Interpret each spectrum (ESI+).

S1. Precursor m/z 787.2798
strong (>30%): 787.2792 [precursor]
medium (5-30%): 175.0368 [C8H8NaO3+] 205.0485 428.1430 573.7549 590.1966 [C27H35NaO13+•] 625.2267 [C31H38NaO12+]
-> Ion formula probably C37H48NaO17+. This scan alone may not settle the call. (p = 0.67). It comes off at 4.1 min.

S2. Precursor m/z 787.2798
strong (>30%): 787.2783 [precursor]
medium (5-30%): 175.0361 [C8H8NaO3+] 590.1992 625.2236 [C31H38NaO12+]
weak (<5%): 257.8575 428.1404 552.9763 575.1674
-> Likely formula C37H48O17 ([M+Na]+, ion C37H48NaO17+). This scan alone may not settle the call. (p = 0.75). It comes off at 4.1 min.

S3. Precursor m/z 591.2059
strong (>30%): 591.2046 [precursor]
medium (5-30%): 232.0709 [C11H13NaO4+•] 351.1050 [C15H20NaO8+] 365.1198 [C16H22NaO8+] 429.1510 [C21H26NaO8+]
weak (<5%): 219.0623 [C10H12NaO4+] 333.6729 394.1226 [C17H23NaO9+•] 420.8091
-> Tentatively Citrusin B, COc1cc(C(O)C(CO)Oc2c(OC)cc(C=CCO)cc2OC)ccc1OC1OC(CO)C(O)C(O)C1O or a related isomer (C27H36O13, [M+Na]+). (p = 0.58). It comes off at 4.1 min.
Chance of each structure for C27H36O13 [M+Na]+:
  Citrusin B, COc1cc(C(O)C(CO)Oc2c(OC)cc(C=CCO)cc2OC)ccc1OC1OC(CO)C(O)C(O)C1O (0.58)
  something else (0.42)

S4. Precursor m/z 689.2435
strong (>30%): 205.0477 [C9H10NaO4+] 689.2407 [precursor]
medium (5-30%): 279.0826 415.1372 429.1509 [C21H26NaO8+] 492.1622
weak (<5%): 75.8946 97.0428 137.9865 435.3204 633.8399
-> Likely formula C32H42O15 ([M+Na]+, ion C32H42NaO15+). (p = 0.79). It comes off at 4.1 min.
Chance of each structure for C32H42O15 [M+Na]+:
  COc1cc(C(O)C(CO)Oc2c(OC)cc(C(O)C(CO)Oc3c(OC)cc(C(O)C(O)CO)cc3OC)cc2OC)ccc1O (in silico) (0.13)
  something else (0.87)

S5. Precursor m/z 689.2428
strong (>30%): 205.0472 [C9H10NaO4+] 689.2413 [precursor]
medium (5-30%): 279.0841 [C12H16NaO6+] 415.1387 429.1540 492.1588 [C22H29NaO11+•]
weak (<5%): 104.9953 [C4H2NaO2+] 391.6780 412.9728 444.1390 458.1297 493.1696 656.9817
-> Likely formula C32H42O15 ([M+Na]+, ion C32H42NaO15+). (p = 0.79). It comes off at 4.2 min.
Chance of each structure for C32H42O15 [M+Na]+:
  COc1cc(C(O)C(CO)Oc2c(OC)cc(C(O)C(CO)Oc3c(OC)cc(C(O)C(O)CO)cc3OC)cc2OC)ccc1O (in silico) (0.13)
  something else (0.87)

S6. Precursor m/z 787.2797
strong (>30%): 205.0471 [C9H10NaO4+] 787.2775 [precursor]
medium (5-30%): 415.1366 [C20H24NaO8+] 445.1487 590.1956 [C27H35NaO13+•] 609.2309 625.2276
weak (<5%): 57.0048 293.0147 [C9H9O11+] 337.8761 430.1806 613.3981
-> Likely formula C37H48O17 ([M+Na]+, ion C37H48NaO17+). This scan alone may not settle the call. (p = 0.82). It comes off at 4.2 min.

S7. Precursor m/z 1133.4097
strong (>30%): 385.1283 [C21H21O7+] 775.2797 [C38H47O17+]
medium (5-30%): 167.0703 [C9H11O3+] 181.0499 [C9H9O4+] 233.0814 [C13H13O4+] 235.0968 [C13H15O4+] 325.1040 333.6577 357.1351 [C20H21O6+] 387.1450 [C21H23O7+] 417.1550 [C22H25O8+] 457.8849 549.1973 613.2302 746.2072 746.3493 1067.8901
weak (<5%): 85.0672 86.9541 104.9722 137.0590 [C8H9O2+]
-> Likely formula C27H34O13 ([2M+H]+, ion C54H69O26+). This ion alone may not settle the call. (p = 0.90). It comes off at 4.2 min.

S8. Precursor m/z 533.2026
strong (>30%): 167.0705 [C9H11O3+] 175.0757 [C11H11O2+]
medium (5-30%): 61.9041 63.0394 82.9244 85.0291 [C4H5O2+] 109.0295 [C6H5O2+] 127.0389 [C6H7O3+] 137.0597 [C8H9O2+] 161.0597 [C10H9O2+] 187.0755 [C12H11O2+] 191.0704 [C11H11O3+] 193.0862 [C11H13O3+] 199.0759 [C13H11O2+] 261.7822 279.0887 281.1165 [C18H17O3+] 309.1118 [C19H17O4+] 321.1113 [C20H17O4+] 331.0992 341.1379 [C20H21O5+] 353.1382 [C21H21O5+]
-> Tentatively COc1cc(C2Oc3c(OC)cc(C=CCO)cc3C2COC2OC(CO)C(O)C(O)C2O)cc(OC)c1O or a related isomer (C27H34O12, [M+H-H2O]+). Class: 2-arylbenzofuran flavonoids. (p = 0.51). It comes off at 4.2 min.

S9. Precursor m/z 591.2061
strong (>30%): 591.2018 [precursor]
medium (5-30%): 161.0598 [C10H9O2+] 193.0854 [C11H13O3+] 215.0677 [C11H12NaO3+] 394.1227 [C17H23NaO9+•]
weak (<5%): 54.9536 63.0104 122.9138 203.0521 [C6H12NaO6+] 216.0761 219.0615 411.1404 [C21H24NaO7+] 413.1556 [C21H26NaO7+] 415.2307 527.4833
-> Tentatively COc1cc(C(O)C(CO)Oc2c(OC)cc(C=CCOC3OC(CO)C(O)C(O)C3O)cc2OC)ccc1O or a related isomer (C27H36O13, [M+Na]+). (p = 0.52). It comes off at 4.2 min.
Chance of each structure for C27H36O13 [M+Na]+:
  COc1cc(C(O)C(CO)Oc2c(OC)cc(C=CCOC3OC(CO)C(O)C(O)C3O)cc2OC)ccc1O (0.32)
  something else (0.68)

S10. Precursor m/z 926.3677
strong (>30%): 153.0552 [C8H9O3+] 191.0701 [C11H11O3+] 307.0961 [C19H15O4+] 339.1233 [C20H19O5+] 387.1451 [C21H23O7+]
medium (5-30%): 82.8740 110.0747 137.0596 [C8H9O2+] 151.0392 [C8H7O3+] 163.0758 [C10H11O2+] 167.0700 [C9H11O3+] 175.0758 [C11H11O2+] 187.0765 [C12H11O2+] 194.8612 203.0712 [C12H11O3+] 205.0869 [C12H13O3+] 209.0816 [C11H13O4+] 209.7883 235.0978 [C13H15O4+] 263.0913 [C14H15O5+] 309.1135 [C19H17O4+] 337.1082 [C20H17O5+] 341.1386 [C20H21O5+] 351.1225 [C21H19O5+] 353.1390 [C21H21O5+] 355.1188 [C20H19O6+] 369.1339 [C21H21O6+] 410.1099 [C18H20NO10+] 746.3033 [C37H48NO15+]
weak (<5%): 181.2111 256.9084
-> Ion formula probably C43H60NO21+. (p = 0.70). It comes off at 4.2 min.

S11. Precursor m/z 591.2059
strong (>30%): 591.2043 [precursor]
medium (5-30%): 161.0596 [C10H9O2+] 193.0859 [C11H13O3+] 215.0681 [C11H12NaO3+] 394.1236 [C17H23NaO9+•]
weak (<5%): 66.9321 133.0647 133.0854 184.0494 185.0573 [C10H10NaO2+] 191.0705 [C11H11O3+] 201.0531 203.0524 [C6H12NaO6+] 216.0755 219.0623 [C10H12NaO4+] 227.0578 395.1319 [C17H24NaO9+] 407.1313 [C18H24NaO9+] 411.1424 [C21H24NaO7+] 413.1578 555.5478
-> Tentatively COc1cc(C(O)C(CO)Oc2c(OC)cc(C=CCOC3OC(CO)C(O)C(O)C3O)cc2OC)ccc1O or a related isomer (C27H36O13, [M+Na]+). (p = 0.52). It comes off at 4.3 min.
Chance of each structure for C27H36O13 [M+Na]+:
  COc1cc(C(O)C(CO)Oc2c(OC)cc(C=CCOC3OC(CO)C(O)C(O)C3O)cc2OC)ccc1O (0.32)
  something else (0.68)

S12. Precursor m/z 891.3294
strong (>30%): 163.0755 [C10H11O2+] 167.0703 [C9H11O3+] 319.0970 [C20H15O4+] 339.1232 [C20H19O5+] 351.1229 [C21H19O5+]
medium (5-30%): 131.0498 [C9H7O+] 137.0600 [C8H9O2+] 153.0546 [C8H9O3+] 161.0598 [C10H9O2+] 175.0754 [C11H11O2+] 179.0704 [C10H11O3+] 187.0759 [C12H11O2+] 191.0700 [C11H11O3+] 193.0851 [C11H13O3+] 199.0756 [C13H11O2+] 307.0962 [C19H15O4+] 321.1111 [C20H17O4+] 323.1284 [C20H19O4+] 341.1390 [C20H21O5+] 353.1393 [C21H21O5+] 369.1334 [C21H21O6+]
weak (<5%): 81.0345 84.9736 85.0292 123.9203 151.0392 170.1637 189.0552 229.0866 276.0776 309.1136 [C19H17O4+] 311.1281 [C19H19O4+] 479.4203
-> Likely formula C43H54O20 ([M+H]+, ion C43H55O20+). (p = 0.72). It comes off at 4.3 min.

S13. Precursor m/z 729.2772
strong (>30%): 137.0602 [C8H9O2+] 153.0549 [C8H9O3+] 163.0755 [C10H11O2+] 307.0961 [C19H15O4+] 339.1238 [C20H19O5+] 351.1226 [C21H19O5+]
medium (5-30%): 52.9282 76.9422 86.9172 89.0151 98.8794 121.9405 131.0494 [C9H7O+] 135.0552 151.0389 [C8H7O3+] 161.0593 [C10H9O2+] 167.0706 [C9H11O3+] 175.0763 [C11H11O2+] 191.0701 [C11H11O3+] 193.0880 207.0663 [C11H11O4+] 216.0787 219.1028 [C13H15O3+] 309.1148 319.0977 [C20H15O4+] 324.7217 341.1401 [C20H21O5+] 570.5182
-> Ion formula probably C37H45O15+. This scan alone may not settle the call. (p = 0.90). It comes off at 4.3 min.

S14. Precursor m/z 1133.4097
strong (>30%): 385.1285 [C21H21O7+] 775.2800 [C38H47O17+]
medium (5-30%): 82.9705 167.0706 [C9H11O3+] 181.0497 [C9H9O4+] 233.0803 [C13H13O4+] 235.0965 [C13H15O4+] 357.1335 [C20H21O6+] 387.1438 [C21H23O7+] 415.1347 [C29H19O3+] 417.1544 [C22H25O8+] 587.0923 613.2271 670.3558 735.2562 [C28H47O22+] 746.3414 766.5298 865.0579 1068.0421
-> Likely formula C27H34O13 ([2M+H]+, ion C54H69O26+). Class: Lignan glycosides. This ion alone may not settle the call. (p = 0.87). It comes off at 4.3 min.

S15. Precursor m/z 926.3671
strong (>30%): 153.0549 [C8H9O3+] 167.0704 [C9H11O3+] 307.0974 [C19H15O4+] 339.1231 [C20H19O5+] 369.1339 [C21H21O6+]
medium (5-30%): 65.0568 137.0597 [C8H9O2+] 151.0397 [C8H7O3+] 163.0755 [C10H11O2+] 175.0756 [C11H11O2+] 179.0703 [C10H11O3+] 187.0759 [C12H11O2+] 191.0711 [C11H11O3+] 209.0823 226.9175 309.1121 [C19H17O4+] 311.1280 [C19H19O4+] 337.1081 [C20H17O5+] 341.1398 [C20H21O5+] 351.1241 [C21H19O5+] 353.1382 [C21H21O5+] 357.1347 [C20H21O6+] 387.1434 [C21H23O7+] 501.1641 530.9289 637.5357 690.9250
-> Ion formula probably C43H60NO21+. (p = 0.70). It comes off at 4.3 min.

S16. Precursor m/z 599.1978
strong (>30%): 107.0496 [C7H7O+ hydroxybenzyl] 329.1025 [C18H17O6+] 341.1023 [C19H17O6+] 353.1022 365.1016 383.1129 395.1126 407.1129 419.1127 [C24H19O7+] 431.1337 [C22H23O9+] 449.1236 [C25H21O8+] 461.1248 497.1452 [C26H25O10+]
medium (5-30%): 217.0498 [C12H9O4+] 235.0605 [C12H11O5+] 247.0602 [C13H11O5+] 259.0603 [C14H11O5+] 277.0711 [C14H13O6+] 299.0910 [C17H15O5+] 301.0710 [C16H13O6+] 311.0919 [C18H15O5+] 313.0712 [C17H13O6+] 343.0809 [C18H15O7+] 377.1022 389.1028 413.1248 425.1238 443.1363 467.1355 [C25H23O9+] 473.1202 479.1338 [C26H23O9+] 485.1442 [C25H25O10+] 491.1304 509.1455 [C27H25O10+ (loss of H10O5)] 527.1542 [C27H27O11+ (loss of H8O4)] 545.1660 [C27H29O12+ (loss of 3 H2O)]
-> Likely Phloretin + C-Hex, C-Hex, O=C(CCc1ccc(O)cc1)c1c(O)c(C2OC(CO)C(O)C(O)C2O)c(O)c(C2OC(CO)C(O)C(O)C2O)c1O (C27H34O15, [M+H]+). Class: Linear 1,3-diarylpropanoids. (p = 0.75). It comes off at 4.4 min.
Chance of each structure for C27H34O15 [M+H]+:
  Phloretin + C-Hex, C-Hex, O=C(CCc1ccc(O)cc1)c1c(O)c(C2OC(CO)C(O)C(O)C2O)c(O)c(C2OC(CO)C(O)C(O)C2O)c1O (0.75)
  O=C(CCc1cc(C2OC(CO)C(O)C(O)C2O)c(O)c(C2OC(CO)C(O)C(O)C2O)c1)c1c(O)cc(O)cc1O (0.04)
  something else (0.21)

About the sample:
Organism or sample type: Lobelia cardinalis
Mass spectrometer: Orbitrap Fusion
Run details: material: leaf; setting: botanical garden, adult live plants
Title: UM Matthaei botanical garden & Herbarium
